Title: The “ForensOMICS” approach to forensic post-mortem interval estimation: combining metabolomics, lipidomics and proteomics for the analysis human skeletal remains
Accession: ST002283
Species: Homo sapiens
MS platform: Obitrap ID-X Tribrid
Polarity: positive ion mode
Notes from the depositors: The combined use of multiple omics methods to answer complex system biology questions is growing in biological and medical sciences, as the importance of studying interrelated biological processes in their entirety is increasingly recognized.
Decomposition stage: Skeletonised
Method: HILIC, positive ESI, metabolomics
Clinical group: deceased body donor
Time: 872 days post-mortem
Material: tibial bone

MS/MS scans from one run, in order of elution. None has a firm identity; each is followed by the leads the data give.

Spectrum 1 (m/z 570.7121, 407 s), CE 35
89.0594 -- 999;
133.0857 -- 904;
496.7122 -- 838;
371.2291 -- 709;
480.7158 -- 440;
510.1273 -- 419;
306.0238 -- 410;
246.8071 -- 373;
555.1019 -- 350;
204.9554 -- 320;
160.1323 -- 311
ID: Reads as inorganic or metal-containing ion. This scan alone may not settle the call. (p = 0.78) The spectrum may be mixed.

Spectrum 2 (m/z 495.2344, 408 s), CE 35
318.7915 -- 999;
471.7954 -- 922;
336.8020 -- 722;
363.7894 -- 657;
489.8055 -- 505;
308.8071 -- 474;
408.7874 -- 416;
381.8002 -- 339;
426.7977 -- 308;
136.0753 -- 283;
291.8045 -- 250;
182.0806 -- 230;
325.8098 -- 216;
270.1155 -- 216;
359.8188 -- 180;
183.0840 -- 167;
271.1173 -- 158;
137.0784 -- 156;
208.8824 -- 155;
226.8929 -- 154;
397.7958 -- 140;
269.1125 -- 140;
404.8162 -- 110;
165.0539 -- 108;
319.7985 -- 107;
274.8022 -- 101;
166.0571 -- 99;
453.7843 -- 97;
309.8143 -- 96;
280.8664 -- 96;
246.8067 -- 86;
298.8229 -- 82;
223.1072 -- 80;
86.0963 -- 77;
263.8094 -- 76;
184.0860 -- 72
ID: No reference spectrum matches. No formula scored well. The spectrum may be mixed.

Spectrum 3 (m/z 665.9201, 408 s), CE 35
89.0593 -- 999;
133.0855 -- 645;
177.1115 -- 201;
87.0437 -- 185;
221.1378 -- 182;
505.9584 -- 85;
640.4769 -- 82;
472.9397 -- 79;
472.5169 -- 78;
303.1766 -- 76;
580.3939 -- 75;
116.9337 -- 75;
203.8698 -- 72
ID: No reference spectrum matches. No formula scored well. The spectrum may be mixed.

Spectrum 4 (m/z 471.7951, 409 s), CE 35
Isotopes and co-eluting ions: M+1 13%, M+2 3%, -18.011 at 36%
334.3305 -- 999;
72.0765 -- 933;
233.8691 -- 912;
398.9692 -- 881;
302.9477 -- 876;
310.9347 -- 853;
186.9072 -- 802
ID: Reads as inorganic or metal-containing ion. (p = 0.65)

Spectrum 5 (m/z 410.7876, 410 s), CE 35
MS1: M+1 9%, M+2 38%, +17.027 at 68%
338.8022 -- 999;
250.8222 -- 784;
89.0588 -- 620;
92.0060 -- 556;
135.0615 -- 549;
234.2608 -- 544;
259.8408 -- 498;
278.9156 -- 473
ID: Reads as inorganic or metal-containing ion. This scan alone may not settle the call. (p = 0.78)

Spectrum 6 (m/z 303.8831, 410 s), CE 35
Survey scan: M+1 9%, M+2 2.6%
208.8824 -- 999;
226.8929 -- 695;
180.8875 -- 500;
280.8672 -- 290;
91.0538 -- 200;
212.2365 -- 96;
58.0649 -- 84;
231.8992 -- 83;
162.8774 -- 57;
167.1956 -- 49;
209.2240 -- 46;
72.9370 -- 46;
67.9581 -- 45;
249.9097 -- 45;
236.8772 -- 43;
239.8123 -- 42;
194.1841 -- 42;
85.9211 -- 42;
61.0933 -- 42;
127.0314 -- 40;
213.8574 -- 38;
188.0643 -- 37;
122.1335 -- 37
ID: Reads as inorganic or metal-containing ion. (p = 0.80)

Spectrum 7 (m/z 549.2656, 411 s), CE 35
136.0753 -- 999 C8H10NO+;
89.0593 -- 657 C4H9O2+;
133.0855 -- 463 C6H13O3+;
223.1071 -- 263 C11H15N2O3+;
177.1117 -- 188 C8H17O4+;
73.0280 -- 150 C3H5O2+;
457.2070 -- 121 C23H29N4O6+ loss of C2H8N2O2;
447.2235 -- 112;
197.1278 -- 110 C10H17N2O2+;
87.0438 -- 104 C4H7O2+;
312.1552 -- 94;
89.0622 -- 91;
85.1008 -- 85 C6H13+;
475.2169 -- 83 C23H31N4O7+ loss of C2H6N2O;
225.1222 -- 81 C11H17N2O3+;
532.2383 -- 69 C25H34N5O8+ loss of NH3;
473.5082 -- 66;
188.0703 -- 62 C11H10NO2+;
218.0089 -- 62;
174.9839 -- 61;
102.0674 -- 60;
86.0963 -- 59 C5H12N+;
238.1189 -- 59;
221.1382 -- 58;
251.1009 -- 56 C12H15N2O4+;
198.8487 -- 53;
156.1102 -- 51;
337.0528 -- 50;
99.9486 -- 49;
117.0905 -- 48 C6H13O2+;
302.1627 -- 48
ID: Ion formula probably C25H37N6O8+. (p = 0.82) The spectrum may be mixed.

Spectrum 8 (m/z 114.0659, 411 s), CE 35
114.0656 -- 999 C4H8N3O+ precursor;
60.0554 -- 844;
55.0176 -- 252 C3H3O+ loss of CH5N3;
51.0135 -- 161;
60.0568 -- 147
ID: C4H8N3O+; most likely C4H7N3O as [M+H]+. No structure assigned. (p = 0.89)

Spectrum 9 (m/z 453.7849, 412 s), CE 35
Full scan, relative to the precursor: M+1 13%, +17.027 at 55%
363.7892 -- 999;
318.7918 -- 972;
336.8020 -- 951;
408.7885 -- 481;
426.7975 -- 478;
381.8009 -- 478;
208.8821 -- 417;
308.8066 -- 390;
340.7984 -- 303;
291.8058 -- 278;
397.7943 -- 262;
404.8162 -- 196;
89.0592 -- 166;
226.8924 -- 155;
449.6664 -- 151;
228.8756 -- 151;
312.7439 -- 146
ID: Reads as inorganic or metal-containing ion. (p = 0.80)

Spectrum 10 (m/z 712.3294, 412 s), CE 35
89.0600 -- 999;
136.0762 -- 941;
133.0863 -- 697;
532.2421 -- 385;
475.2232 -- 197 C31H29N3O2+•;
328.0477 -- 193;
87.0443 -- 191 C4H7O2+;
281.8095 -- 164;
191.0896 -- 156;
370.3187 -- 142
ID: Ion formula probably C34H46N7O10+. (p = 0.51) The spectrum may be mixed.

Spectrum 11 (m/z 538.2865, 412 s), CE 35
269.1126 -- 999 C12H17N2O5+;
182.0806 -- 898 C9H12NO3+;
136.0751 -- 514 C8H10NO+;
89.0592 -- 369 C4H9O2+;
312.1549 -- 310 C14H22N3O5+;
165.0543 -- 255 C9H9O3+;
133.0854 -- 249 C6H13O3+;
475.2172 -- 187 C23H31N4O7+ loss of C2H9NO;
493.2281 -- 180 C23H33N4O8+ loss of C2H7N;
223.1071 -- 131 C11H15N2O3+;
197.1281 -- 126 C10H17N2O2+;
429.2129 -- 119;
86.0959 -- 103 C5H12N+;
73.0282 -- 103 C3H5O2+;
508.1789 -- 101;
89.0620 -- 91;
457.2085 -- 90;
251.1019 -- 90 C12H15N2O4+;
330.8437 -- 87;
225.1215 -- 86;
80.0543 -- 78;
120.0694 -- 75;
136.0700 -- 73;
79.0042 -- 68;
138.9697 -- 66;
77.9495 -- 66;
385.6623 -- 65
ID: C25H40N5O8+; most likely C25H36N4O8 as [M+NH4]+. No structure assigned. (p = 0.80) The spectrum may be mixed.

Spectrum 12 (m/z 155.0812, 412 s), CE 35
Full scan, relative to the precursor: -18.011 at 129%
95.0600 -- 999 C5H7N2+ loss of C2H4O2;
137.0705 -- 495 C7H9N2O+ loss of H2O;
67.0540 -- 221 C5H7+ loss of C2H4N2O2;
109.0756 -- 210 C6H9N2+ loss of CH2O2;
119.0115 -- 192;
138.0906 -- 185;
116.9410 -- 174;
106.8948 -- 168;
116.1305 -- 151;
84.9652 -- 149;
128.0211 -- 147;
134.1534 -- 139
ID: C7H11N2O2+; most likely C7H10N2O2 as [M+H]+. No structure assigned. (p = 0.78)

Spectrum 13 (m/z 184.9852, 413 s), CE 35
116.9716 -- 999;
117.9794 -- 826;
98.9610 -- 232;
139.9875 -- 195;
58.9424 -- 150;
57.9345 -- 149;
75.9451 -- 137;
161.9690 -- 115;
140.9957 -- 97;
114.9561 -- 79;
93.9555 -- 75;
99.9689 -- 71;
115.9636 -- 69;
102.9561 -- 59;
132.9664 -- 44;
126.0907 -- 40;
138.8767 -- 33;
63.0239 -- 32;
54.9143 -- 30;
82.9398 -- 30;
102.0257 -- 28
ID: Reads as inorganic or metal-containing ion. (p = 0.80)

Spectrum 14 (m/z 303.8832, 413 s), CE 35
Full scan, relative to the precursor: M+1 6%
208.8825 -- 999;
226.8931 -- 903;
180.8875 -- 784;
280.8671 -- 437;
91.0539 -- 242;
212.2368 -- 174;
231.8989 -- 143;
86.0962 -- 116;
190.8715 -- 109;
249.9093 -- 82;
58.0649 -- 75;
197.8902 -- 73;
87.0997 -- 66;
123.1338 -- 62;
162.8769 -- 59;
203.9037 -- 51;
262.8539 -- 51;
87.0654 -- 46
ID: Reads as inorganic or metal-containing ion. (p = 0.80)

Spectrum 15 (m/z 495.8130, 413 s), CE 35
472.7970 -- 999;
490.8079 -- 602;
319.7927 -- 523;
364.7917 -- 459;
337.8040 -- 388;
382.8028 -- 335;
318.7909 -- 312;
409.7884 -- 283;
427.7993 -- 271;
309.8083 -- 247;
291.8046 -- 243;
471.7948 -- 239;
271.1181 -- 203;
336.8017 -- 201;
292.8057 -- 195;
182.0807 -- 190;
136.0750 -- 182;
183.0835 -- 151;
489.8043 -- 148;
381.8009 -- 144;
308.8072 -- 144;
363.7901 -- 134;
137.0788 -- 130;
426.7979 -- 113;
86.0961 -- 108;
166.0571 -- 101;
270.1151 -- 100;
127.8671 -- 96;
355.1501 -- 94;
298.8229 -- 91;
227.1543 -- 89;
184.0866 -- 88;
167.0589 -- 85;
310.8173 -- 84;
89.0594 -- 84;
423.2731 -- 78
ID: Reads as inorganic or metal-containing ion. (p = 0.80) The spectrum may be mixed.

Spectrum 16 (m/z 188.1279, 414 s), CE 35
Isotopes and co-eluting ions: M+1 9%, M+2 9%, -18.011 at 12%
74.0233 -- 999 C2H4NO2+;
115.1113 -- 310 C7H15O+ loss of C2H3NO2;
71.0853 -- 293 C5H11+;
55.0540 -- 222 C4H7+;
99.0801 -- 217 C6H11O+ loss of C3H7NO2;
142.1226 -- 200 C8H16NO+ loss of CH2O2;
97.1010 -- 111 C7H13+ loss of C2H5NO3;
115.1157 -- 61;
82.9382 -- 54
ID: [M+H]+ of C9H17NO3; best candidate, uncertain: 2-amino-4-oxononanoic acid, CCCCCC(=O)CC(N)C(=O)O. (p = 0.69).
Structure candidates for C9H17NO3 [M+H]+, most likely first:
  2-amino-4-oxononanoic acid, CCCCCC(=O)CC(N)C(=O)O 0.69
  something else 0.31
